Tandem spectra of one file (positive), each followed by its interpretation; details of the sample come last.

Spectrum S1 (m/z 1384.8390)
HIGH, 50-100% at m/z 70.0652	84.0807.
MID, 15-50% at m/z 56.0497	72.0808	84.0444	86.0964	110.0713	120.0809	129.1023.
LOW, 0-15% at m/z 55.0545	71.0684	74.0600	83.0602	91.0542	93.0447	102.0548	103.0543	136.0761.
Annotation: Fragments with one fitting formula: 136.0761 C8H10NO+, 129.1023 C6H13N2O+, 120.0809 C8H10N+, 110.0713 C5H8N3+, 103.0543 C8H7+, 102.0548 C4H8NO2+, 93.0447 C5H5N2+, 91.0542 C7H7+, 86.0964 C5H12N+, 84.0807 C5H10N+, 84.0444 C4H6NO+, 83.0602 C4H7N2+, 74.0600 C3H8NO+, 72.0808 C4H10N+, 70.0652 C4H8N+, 56.0497 C3H6N+, 55.0545 C4H7+. Observed at 301 s.

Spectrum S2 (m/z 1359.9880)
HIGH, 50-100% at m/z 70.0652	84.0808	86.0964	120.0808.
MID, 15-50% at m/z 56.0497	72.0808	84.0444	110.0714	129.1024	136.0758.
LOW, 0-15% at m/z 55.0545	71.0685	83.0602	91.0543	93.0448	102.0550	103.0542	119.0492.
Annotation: Fragments with one fitting formula: 136.0758 C8H10NO+, 129.1024 C6H13N2O+, 120.0808 C8H10N+, 110.0714 C5H8N3+, 103.0542 C8H7+, 102.0550 C4H8NO2+, 93.0448 C5H5N2+, 91.0543 C7H7+, 86.0964 C5H12N+, 84.0808 C5H10N+, 84.0444 C4H6NO+, 83.0602 C4H7N2+, 72.0808 C4H10N+, 70.0652 C4H8N+, 56.0497 C3H6N+, 55.0545 C4H7+. Observed at 301 s.

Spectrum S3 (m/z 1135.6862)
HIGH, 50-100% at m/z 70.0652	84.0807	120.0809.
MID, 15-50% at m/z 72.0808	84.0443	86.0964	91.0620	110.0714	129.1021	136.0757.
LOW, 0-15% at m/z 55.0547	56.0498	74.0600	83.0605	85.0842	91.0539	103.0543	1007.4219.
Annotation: Fragments with one fitting formula: 136.0757 C8H10NO+, 129.1021 C6H13N2O+, 120.0809 C8H10N+, 110.0714 C5H8N3+, 103.0543 C8H7+, 91.0539 C7H7+, 86.0964 C5H12N+, 84.0807 C5H10N+, 84.0443 C4H6NO+, 83.0605 C4H7N2+, 74.0600 C3H8NO+, 72.0808 C4H10N+, 70.0652 C4H8N+, 56.0498 C3H6N+, 55.0547 C4H7+. Observed at 301 s.

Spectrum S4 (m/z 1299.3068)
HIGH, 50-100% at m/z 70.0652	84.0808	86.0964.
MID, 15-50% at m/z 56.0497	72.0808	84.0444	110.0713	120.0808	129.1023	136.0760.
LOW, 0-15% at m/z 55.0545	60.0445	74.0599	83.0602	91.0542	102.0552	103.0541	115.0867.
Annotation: Fragments with one fitting formula: 136.0760 C8H10NO+, 129.1023 C6H13N2O+, 120.0808 C8H10N+, 115.0867 C5H11N2O+, 110.0713 C5H8N3+, 103.0541 C8H7+, 102.0552 C4H8NO2+, 91.0542 C7H7+, 86.0964 C5H12N+, 84.0808 C5H10N+, 84.0444 C4H6NO+, 83.0602 C4H7N2+, 74.0599 C3H8NO+, 72.0808 C4H10N+, 70.0652 C4H8N+, 56.0497 C3H6N+, 55.0545 C4H7+. Observed at 301 s.

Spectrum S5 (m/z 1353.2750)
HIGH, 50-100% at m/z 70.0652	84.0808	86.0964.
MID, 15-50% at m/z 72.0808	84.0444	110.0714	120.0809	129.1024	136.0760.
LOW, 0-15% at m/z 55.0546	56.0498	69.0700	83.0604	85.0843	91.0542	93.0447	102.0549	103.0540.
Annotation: Fragments with one fitting formula: 136.0760 C8H10NO+, 129.1024 C6H13N2O+, 120.0809 C8H10N+, 110.0714 C5H8N3+, 103.0540 C8H7+, 102.0549 C4H8NO2+, 93.0447 C5H5N2+, 91.0542 C7H7+, 86.0964 C5H12N+, 84.0808 C5H10N+, 84.0444 C4H6NO+, 83.0604 C4H7N2+, 72.0808 C4H10N+, 70.0652 C4H8N+, 69.0700 C5H9+, 56.0498 C3H6N+, 55.0546 C4H7+. Observed at 302 s.

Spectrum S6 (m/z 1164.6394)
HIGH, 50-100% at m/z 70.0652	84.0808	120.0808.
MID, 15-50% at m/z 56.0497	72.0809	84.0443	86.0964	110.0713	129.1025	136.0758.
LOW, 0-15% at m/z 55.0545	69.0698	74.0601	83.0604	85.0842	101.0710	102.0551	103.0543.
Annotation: Fragments with one fitting formula: 136.0758 C8H10NO+, 129.1025 C6H13N2O+, 120.0808 C8H10N+, 110.0713 C5H8N3+, 103.0543 C8H7+, 102.0551 C4H8NO2+, 101.0710 C4H9N2O+, 86.0964 C5H12N+, 84.0808 C5H10N+, 84.0443 C4H6NO+, 83.0604 C4H7N2+, 74.0601 C3H8NO+, 72.0809 C4H10N+, 70.0652 C4H8N+, 69.0698 C5H9+, 56.0497 C3H6N+, 55.0545 C4H7+. Observed at 302 s.

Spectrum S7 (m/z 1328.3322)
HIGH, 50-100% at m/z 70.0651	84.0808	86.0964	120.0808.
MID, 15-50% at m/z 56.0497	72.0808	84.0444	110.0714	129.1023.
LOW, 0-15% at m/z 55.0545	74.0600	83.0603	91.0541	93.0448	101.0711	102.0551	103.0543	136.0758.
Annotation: Fragments with one fitting formula: 136.0758 C8H10NO+, 129.1023 C6H13N2O+, 120.0808 C8H10N+, 110.0714 C5H8N3+, 103.0543 C8H7+, 102.0551 C4H8NO2+, 101.0711 C4H9N2O+, 93.0448 C5H5N2+, 91.0541 C7H7+, 86.0964 C5H12N+, 84.0808 C5H10N+, 84.0444 C4H6NO+, 83.0603 C4H7N2+, 74.0600 C3H8NO+, 72.0808 C4H10N+, 70.0651 C4H8N+, 56.0497 C3H6N+, 55.0545 C4H7+. Observed at 303 s.

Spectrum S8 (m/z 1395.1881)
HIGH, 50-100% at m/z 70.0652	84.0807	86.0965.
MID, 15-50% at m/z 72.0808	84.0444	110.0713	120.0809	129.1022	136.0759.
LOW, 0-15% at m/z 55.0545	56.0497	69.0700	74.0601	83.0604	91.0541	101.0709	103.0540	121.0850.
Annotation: Fragments with one fitting formula: 136.0759 C8H10NO+, 129.1022 C6H13N2O+, 120.0809 C8H10N+, 110.0713 C5H8N3+, 103.0540 C8H7+, 101.0709 C4H9N2O+, 91.0541 C7H7+, 86.0965 C5H12N+, 84.0807 C5H10N+, 84.0444 C4H6NO+, 83.0604 C4H7N2+, 74.0601 C3H8NO+, 72.0808 C4H10N+, 70.0652 C4H8N+, 69.0700 C5H9+, 56.0497 C3H6N+, 55.0545 C4H7+. Observed at 303 s.

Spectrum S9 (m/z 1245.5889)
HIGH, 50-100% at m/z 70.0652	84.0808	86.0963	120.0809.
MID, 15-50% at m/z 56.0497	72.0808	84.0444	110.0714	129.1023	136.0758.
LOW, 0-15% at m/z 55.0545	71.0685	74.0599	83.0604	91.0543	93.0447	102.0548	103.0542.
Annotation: Fragments with one fitting formula: 136.0758 C8H10NO+, 129.1023 C6H13N2O+, 120.0809 C8H10N+, 110.0714 C5H8N3+, 103.0542 C8H7+, 102.0548 C4H8NO2+, 93.0447 C5H5N2+, 91.0543 C7H7+, 86.0963 C5H12N+, 84.0808 C5H10N+, 84.0444 C4H6NO+, 83.0604 C4H7N2+, 74.0599 C3H8NO+, 72.0808 C4H10N+, 70.0652 C4H8N+, 56.0497 C3H6N+, 55.0545 C4H7+. Observed at 304 s.

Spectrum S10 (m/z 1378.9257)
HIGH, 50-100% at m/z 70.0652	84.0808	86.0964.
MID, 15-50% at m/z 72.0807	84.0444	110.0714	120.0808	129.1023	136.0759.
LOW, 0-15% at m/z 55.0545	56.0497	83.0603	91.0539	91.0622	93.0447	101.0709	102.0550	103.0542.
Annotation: Fragments with one fitting formula: 136.0759 C8H10NO+, 129.1023 C6H13N2O+, 120.0808 C8H10N+, 110.0714 C5H8N3+, 103.0542 C8H7+, 102.0550 C4H8NO2+, 101.0709 C4H9N2O+, 91.0539 C7H7+, 86.0964 C5H12N+, 84.0808 C5H10N+, 84.0444 C4H6NO+, 83.0603 C4H7N2+, 72.0807 C4H10N+, 70.0652 C4H8N+, 56.0497 C3H6N+, 55.0545 C4H7+. Observed at 304 s.

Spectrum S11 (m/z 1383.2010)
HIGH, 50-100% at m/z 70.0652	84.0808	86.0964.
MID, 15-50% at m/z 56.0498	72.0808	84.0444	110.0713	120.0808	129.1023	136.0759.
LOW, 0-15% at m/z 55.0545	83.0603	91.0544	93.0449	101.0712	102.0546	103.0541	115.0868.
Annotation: Fragments with one fitting formula: 136.0759 C8H10NO+, 129.1023 C6H13N2O+, 120.0808 C8H10N+, 115.0868 C5H11N2O+, 110.0713 C5H8N3+, 103.0541 C8H7+, 102.0546 C4H8NO2+, 101.0712 C4H9N2O+, 93.0449 C5H5N2+, 91.0544 C7H7+, 86.0964 C5H12N+, 84.0808 C5H10N+, 84.0444 C4H6NO+, 83.0603 C4H7N2+, 72.0808 C4H10N+, 70.0652 C4H8N+, 56.0498 C3H6N+, 55.0545 C4H7+. Observed at 304 s.

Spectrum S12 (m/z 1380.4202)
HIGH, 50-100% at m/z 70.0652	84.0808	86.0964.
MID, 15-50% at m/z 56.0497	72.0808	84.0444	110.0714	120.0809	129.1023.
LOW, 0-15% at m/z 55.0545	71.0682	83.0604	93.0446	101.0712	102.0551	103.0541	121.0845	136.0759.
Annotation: Fragments with one fitting formula: 136.0759 C8H10NO+, 129.1023 C6H13N2O+, 120.0809 C8H10N+, 110.0714 C5H8N3+, 103.0541 C8H7+, 102.0551 C4H8NO2+, 101.0712 C4H9N2O+, 93.0446 C5H5N2+, 86.0964 C5H12N+, 84.0808 C5H10N+, 84.0444 C4H6NO+, 83.0604 C4H7N2+, 72.0808 C4H10N+, 70.0652 C4H8N+, 56.0497 C3H6N+, 55.0545 C4H7+. Observed at 304 s.

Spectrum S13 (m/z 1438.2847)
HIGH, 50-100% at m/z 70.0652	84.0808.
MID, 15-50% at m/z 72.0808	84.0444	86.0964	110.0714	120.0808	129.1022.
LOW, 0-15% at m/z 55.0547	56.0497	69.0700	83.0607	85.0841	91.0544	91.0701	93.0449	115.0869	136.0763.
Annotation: Fragments with one fitting formula: 129.1022 C6H13N2O+, 120.0808 C8H10N+, 115.0869 C5H11N2O+, 110.0714 C5H8N3+, 93.0449 C5H5N2+, 91.0544 C7H7+, 86.0964 C5H12N+, 84.0808 C5H10N+, 84.0444 C4H6NO+, 83.0607 C4H7N2+, 72.0808 C4H10N+, 70.0652 C4H8N+, 56.0497 C3H6N+, 55.0547 C4H7+. Observed at 305 s.

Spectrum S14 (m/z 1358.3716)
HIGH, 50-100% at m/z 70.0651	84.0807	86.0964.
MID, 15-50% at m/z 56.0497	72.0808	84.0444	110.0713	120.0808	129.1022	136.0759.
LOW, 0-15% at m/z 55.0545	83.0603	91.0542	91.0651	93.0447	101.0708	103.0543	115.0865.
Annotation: Fragments with one fitting formula: 136.0759 C8H10NO+, 129.1022 C6H13N2O+, 120.0808 C8H10N+, 115.0865 C5H11N2O+, 110.0713 C5H8N3+, 103.0543 C8H7+, 101.0708 C4H9N2O+, 93.0447 C5H5N2+, 91.0542 C7H7+, 86.0964 C5H12N+, 84.0807 C5H10N+, 84.0444 C4H6NO+, 83.0603 C4H7N2+, 72.0808 C4H10N+, 70.0651 C4H8N+, 56.0497 C3H6N+, 55.0545 C4H7+. Observed at 306 s.

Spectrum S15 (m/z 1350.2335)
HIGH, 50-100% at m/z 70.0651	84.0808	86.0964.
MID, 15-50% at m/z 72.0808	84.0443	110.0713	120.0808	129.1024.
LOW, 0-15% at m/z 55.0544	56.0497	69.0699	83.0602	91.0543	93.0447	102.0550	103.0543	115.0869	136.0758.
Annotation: Fragments with one fitting formula: 136.0758 C8H10NO+, 129.1024 C6H13N2O+, 120.0808 C8H10N+, 115.0869 C5H11N2O+, 110.0713 C5H8N3+, 103.0543 C8H7+, 102.0550 C4H8NO2+, 93.0447 C5H5N2+, 91.0543 C7H7+, 86.0964 C5H12N+, 84.0808 C5H10N+, 84.0443 C4H6NO+, 83.0602 C4H7N2+, 72.0808 C4H10N+, 70.0651 C4H8N+, 69.0699 C5H9+, 56.0497 C3H6N+, 55.0544 C4H7+. Observed at 306 s.

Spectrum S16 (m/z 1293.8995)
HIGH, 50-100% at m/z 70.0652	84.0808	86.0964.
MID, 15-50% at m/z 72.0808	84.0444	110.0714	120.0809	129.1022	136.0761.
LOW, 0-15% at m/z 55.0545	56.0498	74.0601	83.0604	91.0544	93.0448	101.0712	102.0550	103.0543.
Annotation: Fragments with one fitting formula: 136.0761 C8H10NO+, 129.1022 C6H13N2O+, 120.0809 C8H10N+, 110.0714 C5H8N3+, 103.0543 C8H7+, 102.0550 C4H8NO2+, 101.0712 C4H9N2O+, 93.0448 C5H5N2+, 91.0544 C7H7+, 86.0964 C5H12N+, 84.0808 C5H10N+, 84.0444 C4H6NO+, 83.0604 C4H7N2+, 74.0601 C3H8NO+, 72.0808 C4H10N+, 70.0652 C4H8N+, 56.0498 C3H6N+, 55.0545 C4H7+. Observed at 306 s.

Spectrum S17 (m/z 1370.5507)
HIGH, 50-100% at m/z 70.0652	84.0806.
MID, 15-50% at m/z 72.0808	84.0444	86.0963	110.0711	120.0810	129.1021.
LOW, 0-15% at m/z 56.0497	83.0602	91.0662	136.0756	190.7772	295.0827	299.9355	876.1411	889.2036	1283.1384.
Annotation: Fragments with one fitting formula: 136.0756 C8H10NO+, 129.1021 C6H13N2O+, 120.0810 C8H10N+, 110.0711 C5H8N3+, 86.0963 C5H12N+, 84.0806 C5H10N+, 84.0444 C4H6NO+, 83.0602 C4H7N2+, 72.0808 C4H10N+, 70.0652 C4H8N+, 56.0497 C3H6N+. Observed at 307 s.

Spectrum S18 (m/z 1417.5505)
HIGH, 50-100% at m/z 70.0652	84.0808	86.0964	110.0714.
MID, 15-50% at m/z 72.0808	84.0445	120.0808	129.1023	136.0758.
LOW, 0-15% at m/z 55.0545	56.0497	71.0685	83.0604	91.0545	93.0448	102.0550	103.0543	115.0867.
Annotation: Fragments with one fitting formula: 136.0758 C8H10NO+, 129.1023 C6H13N2O+, 120.0808 C8H10N+, 110.0714 C5H8N3+, 103.0543 C8H7+, 102.0550 C4H8NO2+, 91.0545 C7H7+, 86.0964 C5H12N+, 84.0808 C5H10N+, 84.0445 C4H6NO+, 83.0604 C4H7N2+, 72.0808 C4H10N+, 70.0652 C4H8N+, 56.0497 C3H6N+, 55.0545 C4H7+. Observed at 307 s.

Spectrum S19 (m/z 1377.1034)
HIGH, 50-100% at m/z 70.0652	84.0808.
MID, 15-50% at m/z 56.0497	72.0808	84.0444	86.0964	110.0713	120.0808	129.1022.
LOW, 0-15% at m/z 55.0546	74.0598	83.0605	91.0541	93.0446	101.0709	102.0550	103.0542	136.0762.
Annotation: Fragments with one fitting formula: 136.0762 C8H10NO+, 129.1022 C6H13N2O+, 120.0808 C8H10N+, 110.0713 C5H8N3+, 103.0542 C8H7+, 102.0550 C4H8NO2+, 101.0709 C4H9N2O+, 93.0446 C5H5N2+, 91.0541 C7H7+, 86.0964 C5H12N+, 84.0808 C5H10N+, 84.0444 C4H6NO+, 83.0605 C4H7N2+, 74.0598 C3H8NO+, 72.0808 C4H10N+, 70.0652 C4H8N+, 56.0497 C3H6N+, 55.0546 C4H7+. Observed at 307 s.

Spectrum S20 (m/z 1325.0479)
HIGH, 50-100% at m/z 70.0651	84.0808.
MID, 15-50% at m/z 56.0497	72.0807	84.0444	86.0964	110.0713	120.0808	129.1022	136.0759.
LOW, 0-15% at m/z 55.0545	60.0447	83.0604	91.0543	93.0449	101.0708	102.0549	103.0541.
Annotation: Fragments with one fitting formula: 136.0759 C8H10NO+, 129.1022 C6H13N2O+, 120.0808 C8H10N+, 110.0713 C5H8N3+, 103.0541 C8H7+, 102.0549 C4H8NO2+, 101.0708 C4H9N2O+, 93.0449 C5H5N2+, 91.0543 C7H7+, 86.0964 C5H12N+, 84.0808 C5H10N+, 84.0444 C4H6NO+, 83.0604 C4H7N2+, 72.0807 C4H10N+, 70.0651 C4H8N+, 56.0497 C3H6N+, 55.0545 C4H7+. Observed at 307 s.

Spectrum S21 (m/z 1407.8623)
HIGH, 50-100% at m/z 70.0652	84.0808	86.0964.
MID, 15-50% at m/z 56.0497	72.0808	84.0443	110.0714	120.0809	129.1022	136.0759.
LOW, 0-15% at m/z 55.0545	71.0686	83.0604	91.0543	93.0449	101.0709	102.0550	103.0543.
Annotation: Fragments with one fitting formula: 136.0759 C8H10NO+, 129.1022 C6H13N2O+, 120.0809 C8H10N+, 110.0714 C5H8N3+, 103.0543 C8H7+, 102.0550 C4H8NO2+, 101.0709 C4H9N2O+, 93.0449 C5H5N2+, 91.0543 C7H7+, 86.0964 C5H12N+, 84.0808 C5H10N+, 84.0443 C4H6NO+, 83.0604 C4H7N2+, 72.0808 C4H10N+, 70.0652 C4H8N+, 56.0497 C3H6N+, 55.0545 C4H7+. Observed at 308 s.

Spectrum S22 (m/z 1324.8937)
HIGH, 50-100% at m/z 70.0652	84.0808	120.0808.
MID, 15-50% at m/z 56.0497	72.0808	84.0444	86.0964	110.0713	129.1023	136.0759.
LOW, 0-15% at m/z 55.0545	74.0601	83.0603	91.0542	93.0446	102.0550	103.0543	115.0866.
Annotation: Fragments with one fitting formula: 136.0759 C8H10NO+, 129.1023 C6H13N2O+, 120.0808 C8H10N+, 115.0866 C5H11N2O+, 110.0713 C5H8N3+, 103.0543 C8H7+, 102.0550 C4H8NO2+, 93.0446 C5H5N2+, 91.0542 C7H7+, 86.0964 C5H12N+, 84.0808 C5H10N+, 84.0444 C4H6NO+, 83.0603 C4H7N2+, 74.0601 C3H8NO+, 72.0808 C4H10N+, 70.0652 C4H8N+, 56.0497 C3H6N+, 55.0545 C4H7+. Observed at 308 s.

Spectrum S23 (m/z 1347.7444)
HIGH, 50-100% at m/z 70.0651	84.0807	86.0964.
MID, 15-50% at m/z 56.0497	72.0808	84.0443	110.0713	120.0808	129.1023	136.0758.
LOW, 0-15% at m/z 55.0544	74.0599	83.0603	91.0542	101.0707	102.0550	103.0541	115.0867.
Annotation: Fragments with one fitting formula: 136.0758 C8H10NO+, 129.1023 C6H13N2O+, 120.0808 C8H10N+, 115.0867 C5H11N2O+, 110.0713 C5H8N3+, 103.0541 C8H7+, 102.0550 C4H8NO2+, 101.0707 C4H9N2O+, 91.0542 C7H7+, 86.0964 C5H12N+, 84.0807 C5H10N+, 84.0443 C4H6NO+, 83.0603 C4H7N2+, 74.0599 C3H8NO+, 72.0808 C4H10N+, 70.0651 C4H8N+, 56.0497 C3H6N+, 55.0544 C4H7+. Observed at 308 s.

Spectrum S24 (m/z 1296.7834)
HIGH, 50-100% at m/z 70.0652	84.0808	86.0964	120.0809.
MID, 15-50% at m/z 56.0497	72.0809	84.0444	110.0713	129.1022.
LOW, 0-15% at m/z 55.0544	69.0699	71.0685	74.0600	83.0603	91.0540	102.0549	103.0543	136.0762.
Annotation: Fragments with one fitting formula: 136.0762 C8H10NO+, 129.1022 C6H13N2O+, 120.0809 C8H10N+, 110.0713 C5H8N3+, 103.0543 C8H7+, 102.0549 C4H8NO2+, 91.0540 C7H7+, 86.0964 C5H12N+, 84.0808 C5H10N+, 84.0444 C4H6NO+, 83.0603 C4H7N2+, 74.0600 C3H8NO+, 72.0809 C4H10N+, 70.0652 C4H8N+, 69.0699 C5H9+, 56.0497 C3H6N+, 55.0544 C4H7+. Observed at 308 s.

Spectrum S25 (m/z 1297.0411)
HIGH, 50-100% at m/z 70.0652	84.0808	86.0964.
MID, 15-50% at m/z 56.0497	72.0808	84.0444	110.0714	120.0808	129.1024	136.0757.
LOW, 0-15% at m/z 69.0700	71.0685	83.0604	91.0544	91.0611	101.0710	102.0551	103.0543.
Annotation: Fragments with one fitting formula: 136.0757 C8H10NO+, 129.1024 C6H13N2O+, 120.0808 C8H10N+, 110.0714 C5H8N3+, 103.0543 C8H7+, 102.0551 C4H8NO2+, 101.0710 C4H9N2O+, 91.0544 C7H7+, 86.0964 C5H12N+, 84.0808 C5H10N+, 84.0444 C4H6NO+, 83.0604 C4H7N2+, 72.0808 C4H10N+, 70.0652 C4H8N+, 69.0700 C5H9+, 56.0497 C3H6N+. Observed at 308 s.

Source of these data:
Species: Mus musculus
Mass spectrometer: Q Exactive
Run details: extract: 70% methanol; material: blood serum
Dataset: BAAT knockout mouse metabolome
Accession: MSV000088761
